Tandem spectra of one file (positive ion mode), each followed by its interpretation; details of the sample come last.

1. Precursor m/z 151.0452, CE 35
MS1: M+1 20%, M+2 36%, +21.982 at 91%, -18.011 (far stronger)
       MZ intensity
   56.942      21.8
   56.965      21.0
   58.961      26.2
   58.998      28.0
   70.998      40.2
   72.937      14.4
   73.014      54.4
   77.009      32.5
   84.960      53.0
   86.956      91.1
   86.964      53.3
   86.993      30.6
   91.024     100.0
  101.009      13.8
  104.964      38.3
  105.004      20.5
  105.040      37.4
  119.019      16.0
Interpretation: Mass differences fit CH4O to 119.019, CH2O2 to 105.040, C2H6O to 105.004, C2H4O2 to 91.024. No confident formula. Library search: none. Retention 12.7 min.

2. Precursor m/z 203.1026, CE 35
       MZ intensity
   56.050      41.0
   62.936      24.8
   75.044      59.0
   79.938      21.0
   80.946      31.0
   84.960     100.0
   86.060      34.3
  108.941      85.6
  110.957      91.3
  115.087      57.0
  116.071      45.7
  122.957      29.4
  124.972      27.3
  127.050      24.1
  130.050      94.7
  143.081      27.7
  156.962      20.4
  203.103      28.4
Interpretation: Ion formula probably C8H15N2O4+. The call may need more than this one scan. Some main peaks are unassigned, so the spectrum may be mixed. The spectrum may be mixed. Retention 12.7 min.

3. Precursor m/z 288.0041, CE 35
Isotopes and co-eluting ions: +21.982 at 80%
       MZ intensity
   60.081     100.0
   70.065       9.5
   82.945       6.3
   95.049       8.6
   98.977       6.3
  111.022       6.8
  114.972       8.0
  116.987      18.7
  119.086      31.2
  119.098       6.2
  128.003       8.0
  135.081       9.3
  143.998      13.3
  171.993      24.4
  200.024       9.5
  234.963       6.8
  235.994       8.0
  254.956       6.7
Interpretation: Fragments with one fitting formula: 70.065 C4H8N+, 60.081 C3H10N+. No confident formula. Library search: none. Retention 12.8 min.

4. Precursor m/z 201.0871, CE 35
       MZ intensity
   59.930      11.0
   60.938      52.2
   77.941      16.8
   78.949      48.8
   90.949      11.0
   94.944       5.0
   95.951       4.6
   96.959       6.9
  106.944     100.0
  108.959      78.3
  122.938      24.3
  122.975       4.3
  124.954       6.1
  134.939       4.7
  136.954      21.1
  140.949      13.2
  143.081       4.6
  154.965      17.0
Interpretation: Likely inorganic or metal-containing ion. The spectrum may be mixed. Retention 12.8 min.

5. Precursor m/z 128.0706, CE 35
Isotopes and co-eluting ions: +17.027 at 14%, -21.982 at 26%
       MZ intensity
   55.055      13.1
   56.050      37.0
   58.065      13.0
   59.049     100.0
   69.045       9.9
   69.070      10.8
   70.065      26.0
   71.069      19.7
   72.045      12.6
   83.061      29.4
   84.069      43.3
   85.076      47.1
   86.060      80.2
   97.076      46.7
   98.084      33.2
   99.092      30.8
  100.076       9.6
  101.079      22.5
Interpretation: Likely formula C6H9NO2 ([M+H]+, ion C6H10NO2+). Retention 12.8 min.
Annotated peaks: m/z 55.055 C4H7+ loss of C2H3NO2 | m/z 56.050 C3H6N+ loss of C3H4O2 | m/z 58.065 C3H8N+ loss of C3H2O2 | m/z 59.049 C3H7O+ loss of C3H3NO | m/z 69.070 C5H9+ loss of CHNO2 | m/z 70.065 C4H8N+ loss of C2H2O2 | m/z 72.045 C3H6NO+ loss of C3H4O | m/z 86.060 C4H8NO+ loss of C2H2O | m/z 100.076 C5H10NO+ loss of CO

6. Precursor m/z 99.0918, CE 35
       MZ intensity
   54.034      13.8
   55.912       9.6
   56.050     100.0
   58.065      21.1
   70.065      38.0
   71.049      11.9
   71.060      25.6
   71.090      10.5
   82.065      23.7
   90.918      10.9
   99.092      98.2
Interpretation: Likely formula C5H10N2 ([M+H]+, ion C5H11N2+). The spectrum may be mixed. Retention 12.8 min.
Annotated peaks: m/z 54.034 C3H4N+ loss of C2H7N | m/z 56.050 C3H6N+ loss of C2H5N | m/z 58.065 C3H8N+ loss of C2H3N | m/z 70.065 C4H8N+ loss of CH3N | m/z 71.060 C3H7N2+ loss of C2H4 | m/z 82.065 C5H8N+ loss of NH3 | m/z 99.092 precursor

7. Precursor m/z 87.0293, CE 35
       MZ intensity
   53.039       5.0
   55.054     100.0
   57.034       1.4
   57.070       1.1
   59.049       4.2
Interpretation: No confident formula. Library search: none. The spectrum may be mixed. Retention 12.6 min.

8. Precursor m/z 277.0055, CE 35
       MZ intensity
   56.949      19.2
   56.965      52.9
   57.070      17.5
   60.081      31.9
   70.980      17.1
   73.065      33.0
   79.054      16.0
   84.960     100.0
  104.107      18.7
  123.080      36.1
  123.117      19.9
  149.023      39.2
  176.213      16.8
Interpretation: Likely calcium adduct ion: CaC8H13O6S+. The spectrum may be mixed. Retention 12.7 min.

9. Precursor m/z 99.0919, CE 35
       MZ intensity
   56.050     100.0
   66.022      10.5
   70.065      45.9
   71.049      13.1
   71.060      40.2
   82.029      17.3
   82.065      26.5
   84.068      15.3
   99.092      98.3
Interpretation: Likely formula C5H10N2 ([M+H]+, ion C5H11N2+). The spectrum may be mixed. Retention 12.8 min.
Annotated peaks: m/z 56.050 C3H6N+ loss of C2H5N | m/z 70.065 C4H8N+ loss of CH3N | m/z 71.060 C3H7N2+ loss of C2H4 | m/z 82.065 C5H8N+ loss of NH3 | m/z 99.092 precursor

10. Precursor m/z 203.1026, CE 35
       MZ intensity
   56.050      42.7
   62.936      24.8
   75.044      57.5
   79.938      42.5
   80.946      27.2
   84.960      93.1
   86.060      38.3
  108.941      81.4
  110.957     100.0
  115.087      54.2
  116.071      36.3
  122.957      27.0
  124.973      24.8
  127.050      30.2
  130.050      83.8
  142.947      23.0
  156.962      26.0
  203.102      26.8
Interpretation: Fragments with one fitting formula: 130.050 C5H8NO3+, 127.050 C5H7N2O2+, 116.071 C5H10NO2+, 115.087 C5H11N2O+, 86.060 C4H8NO+, 75.044 C3H7O2+, 56.050 C3H6N+. No confident formula. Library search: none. The spectrum may be mixed. Retention 12.7 min.

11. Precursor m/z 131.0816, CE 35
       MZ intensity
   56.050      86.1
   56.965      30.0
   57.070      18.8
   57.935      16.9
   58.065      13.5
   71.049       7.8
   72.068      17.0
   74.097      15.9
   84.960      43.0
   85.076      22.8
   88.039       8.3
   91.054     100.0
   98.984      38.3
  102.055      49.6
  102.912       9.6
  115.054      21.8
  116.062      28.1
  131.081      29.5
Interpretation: Likely formula C5H10N2O2 ([M+H]+, ion C5H11N2O2+). The spectrum may be mixed. Retention 12.7 min.

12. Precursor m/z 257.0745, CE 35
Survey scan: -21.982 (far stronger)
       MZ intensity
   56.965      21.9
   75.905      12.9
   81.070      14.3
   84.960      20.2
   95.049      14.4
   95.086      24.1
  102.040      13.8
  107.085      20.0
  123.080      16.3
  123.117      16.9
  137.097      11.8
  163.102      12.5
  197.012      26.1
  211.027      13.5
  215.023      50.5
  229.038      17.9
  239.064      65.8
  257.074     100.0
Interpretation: Ion formula probably C8H14N2NaO6+. Another ion of the same compound would help confirm this. Retention 12.8 min.

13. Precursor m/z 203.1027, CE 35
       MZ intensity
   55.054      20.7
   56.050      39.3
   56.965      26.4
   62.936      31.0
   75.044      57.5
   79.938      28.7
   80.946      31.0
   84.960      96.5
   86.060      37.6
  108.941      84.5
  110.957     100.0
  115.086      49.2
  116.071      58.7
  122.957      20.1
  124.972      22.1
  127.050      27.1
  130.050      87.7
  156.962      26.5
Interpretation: Ion formula probably C8H15N2O4+. The call may need more than this one scan. Some main peaks are unassigned, so the spectrum may be mixed. The spectrum may be mixed. Retention 12.8 min.

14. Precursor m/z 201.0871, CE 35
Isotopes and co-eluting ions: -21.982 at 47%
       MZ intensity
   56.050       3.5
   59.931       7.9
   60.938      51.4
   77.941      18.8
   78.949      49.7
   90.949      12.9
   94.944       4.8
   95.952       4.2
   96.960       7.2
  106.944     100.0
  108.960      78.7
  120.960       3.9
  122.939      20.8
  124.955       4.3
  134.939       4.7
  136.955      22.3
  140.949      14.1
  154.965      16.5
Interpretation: Likely inorganic or metal-containing ion. Retention 12.7 min.

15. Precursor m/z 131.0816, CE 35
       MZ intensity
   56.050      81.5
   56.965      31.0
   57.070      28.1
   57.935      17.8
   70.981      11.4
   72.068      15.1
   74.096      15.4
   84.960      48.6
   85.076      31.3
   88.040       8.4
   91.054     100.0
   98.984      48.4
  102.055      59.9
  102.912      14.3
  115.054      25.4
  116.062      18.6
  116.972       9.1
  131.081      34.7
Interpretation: Likely formula C5H10N2O2 ([M+H]+, ion C5H11N2O2+). The spectrum may be mixed. Retention 12.7 min.

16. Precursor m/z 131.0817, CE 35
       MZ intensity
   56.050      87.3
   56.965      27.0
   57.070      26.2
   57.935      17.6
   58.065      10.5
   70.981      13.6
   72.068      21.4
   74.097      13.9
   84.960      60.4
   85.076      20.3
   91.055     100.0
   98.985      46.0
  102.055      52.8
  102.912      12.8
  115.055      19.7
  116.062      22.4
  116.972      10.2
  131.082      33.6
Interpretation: Likely formula C5H10N2O2 ([M+H]+, ion C5H11N2O2+). The spectrum may be mixed. Retention 12.8 min.

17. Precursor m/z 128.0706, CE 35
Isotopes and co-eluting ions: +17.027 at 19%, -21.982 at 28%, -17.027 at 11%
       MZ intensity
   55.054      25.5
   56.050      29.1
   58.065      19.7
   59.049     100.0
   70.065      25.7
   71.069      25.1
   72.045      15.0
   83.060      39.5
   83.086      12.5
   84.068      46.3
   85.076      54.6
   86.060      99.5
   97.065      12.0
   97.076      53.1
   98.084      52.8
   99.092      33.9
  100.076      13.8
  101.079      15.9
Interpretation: Likely formula C6H9NO2 ([M+H]+, ion C6H10NO2+). Retention 12.6 min.
Annotated peaks: m/z 55.054 C4H7+ loss of C2H3NO2 | m/z 56.050 C3H6N+ loss of C3H4O2 | m/z 58.065 C3H8N+ loss of C3H2O2 | m/z 59.049 C3H7O+ loss of C3H3NO | m/z 70.065 C4H8N+ loss of C2H2O2 | m/z 72.045 C3H6NO+ loss of C3H4O | m/z 86.060 C4H8NO+ loss of C2H2O | m/z 100.076 C5H10NO+ loss of CO

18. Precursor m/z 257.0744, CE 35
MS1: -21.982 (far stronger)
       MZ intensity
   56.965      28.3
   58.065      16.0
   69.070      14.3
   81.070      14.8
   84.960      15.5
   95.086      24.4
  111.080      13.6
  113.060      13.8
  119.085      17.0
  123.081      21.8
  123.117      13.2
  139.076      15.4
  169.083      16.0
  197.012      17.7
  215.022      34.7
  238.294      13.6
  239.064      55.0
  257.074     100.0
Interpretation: [M+Na]+ of C8H14N2O6; best candidate, uncertain: Ethylenediaminetriacetic acid, O=C(O)CNCCN(CC(=O)O)CC(=O)O. Another ion of the same compound would help confirm this. Retention 12.6 min.
Annotated peaks: m/z 58.065 C3H8N+ | m/z 69.070 C5H9+ | m/z 81.070 C6H9+ | m/z 95.086 C7H11+ | m/z 111.080 C7H11O+ | m/z 113.060 C6H9O2+ | m/z 123.081 C8H11O+ | m/z 139.076 C8H11O2+ | m/z 239.064 C8H12N2NaO5+ loss of H2O | m/z 257.074 precursor

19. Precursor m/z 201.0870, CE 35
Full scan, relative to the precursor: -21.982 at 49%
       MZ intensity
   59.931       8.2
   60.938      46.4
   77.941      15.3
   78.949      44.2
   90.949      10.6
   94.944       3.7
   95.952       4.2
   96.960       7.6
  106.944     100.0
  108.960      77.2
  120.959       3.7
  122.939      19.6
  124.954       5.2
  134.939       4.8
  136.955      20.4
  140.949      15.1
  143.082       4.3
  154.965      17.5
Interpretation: Likely inorganic or metal-containing ion. Retention 12.6 min.

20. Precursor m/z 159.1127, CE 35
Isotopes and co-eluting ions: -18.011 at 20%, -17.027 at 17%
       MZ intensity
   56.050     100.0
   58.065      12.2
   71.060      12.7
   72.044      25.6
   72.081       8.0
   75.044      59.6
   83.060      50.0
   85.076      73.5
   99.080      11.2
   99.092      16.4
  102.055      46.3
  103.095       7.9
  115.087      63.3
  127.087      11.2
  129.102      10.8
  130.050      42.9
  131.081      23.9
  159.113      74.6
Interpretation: Ion formula probably C7H15N2O2+. Retention 12.6 min.
Annotated peaks: m/z 56.050 C3H6N+ | m/z 58.065 C3H8N+ | m/z 71.060 C3H7N2+ loss of C4H8O2 | m/z 72.044 C3H6NO+ loss of C4H9NO | m/z 72.081 C4H10N+ loss of C3H5NO2 | m/z 75.044 C3H7O2+ loss of C4H8N2 | m/z 83.060 C4H7N2+ loss of C3H8O2 | m/z 85.076 C4H9N2+ loss of C3H6O2 | m/z 99.080 C6H11O+ loss of CH4N2O | m/z 99.092 C5H11N2+ loss of C2H4O2 | m/z 102.055 C4H8NO2+ loss of C3H7N | m/z 115.087 C5H11N2O+ loss of C2H4O | m/z 127.087 C6H11N2O+ loss of CH4O | m/z 129.102 C6H13N2O+ loss of CH2O | m/z 131.081 C5H11N2O2+ loss of C2H4 | m/z 159.113 precursor

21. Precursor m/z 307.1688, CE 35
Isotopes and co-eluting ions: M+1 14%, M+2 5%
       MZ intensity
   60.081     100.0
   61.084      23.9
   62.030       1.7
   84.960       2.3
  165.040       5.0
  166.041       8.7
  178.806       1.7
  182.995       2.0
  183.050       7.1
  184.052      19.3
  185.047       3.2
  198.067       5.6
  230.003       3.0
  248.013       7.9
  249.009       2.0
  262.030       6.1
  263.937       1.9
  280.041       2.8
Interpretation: Fragments with one fitting formula: 60.081 C3H10N+. Ranked ion formulas (unconfirmed): C13H27N2O4S+, score 0.53. Top candidate: [M+H]+ of C13H26N2O4S. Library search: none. Retention 12.8 min.

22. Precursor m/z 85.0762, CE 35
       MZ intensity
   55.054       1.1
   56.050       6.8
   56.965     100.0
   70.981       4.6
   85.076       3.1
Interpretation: Ion formula C4H9N2+; adduct and structure open. Possibly formed in the source. Some main peaks are unassigned, so the spectrum may be mixed. The spectrum may be mixed. Retention 12.7 min.

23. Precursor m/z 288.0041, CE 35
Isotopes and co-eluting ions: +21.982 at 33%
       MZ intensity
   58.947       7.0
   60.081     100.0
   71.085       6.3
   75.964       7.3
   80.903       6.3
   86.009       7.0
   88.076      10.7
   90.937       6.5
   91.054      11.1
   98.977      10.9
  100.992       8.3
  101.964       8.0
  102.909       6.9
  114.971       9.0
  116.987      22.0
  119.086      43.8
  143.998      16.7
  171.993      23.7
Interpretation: Fragments with one fitting formula: 71.085 C5H11+, 60.081 C3H10N+. No confident formula. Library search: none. Retention 12.7 min.

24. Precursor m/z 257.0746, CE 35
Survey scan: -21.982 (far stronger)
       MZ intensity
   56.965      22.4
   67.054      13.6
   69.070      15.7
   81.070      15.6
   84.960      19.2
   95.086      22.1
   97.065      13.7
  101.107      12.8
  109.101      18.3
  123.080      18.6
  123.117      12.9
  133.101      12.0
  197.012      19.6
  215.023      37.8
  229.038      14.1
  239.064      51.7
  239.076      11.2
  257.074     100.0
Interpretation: [M+Na]+ of C8H14N2O6; best candidate, uncertain: Ethylenediaminetriacetic acid, O=C(O)CNCCN(CC(=O)O)CC(=O)O. Another ion of the same compound would help confirm this. Retention 12.7 min.
Annotated peaks: m/z 67.054 C5H7+ | m/z 69.070 C5H9+ | m/z 81.070 C6H9+ | m/z 95.086 C7H11+ | m/z 97.065 C6H9O+ | m/z 101.107 C5H13N2+ | m/z 123.080 C8H11O+ | m/z 239.064 C8H12N2NaO5+ loss of H2O | m/z 257.074 precursor

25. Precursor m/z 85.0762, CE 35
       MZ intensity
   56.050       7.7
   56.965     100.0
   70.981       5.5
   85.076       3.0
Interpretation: Ion formula C4H9N2+; adduct and structure open. Possibly formed in the source. Some main peaks are unassigned, so the spectrum may be mixed. The spectrum may be mixed. Retention 12.8 min.

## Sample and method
Instrument: Thermo Orbitrap ID-X tribrid
Run type: pooled QC
Run details: material: Blood (plasma); chromatography: Reversed phase; Thermo Accucore C18 (100 2.1mm, 2.6um)
Data set: Metabolomics of COVID patients
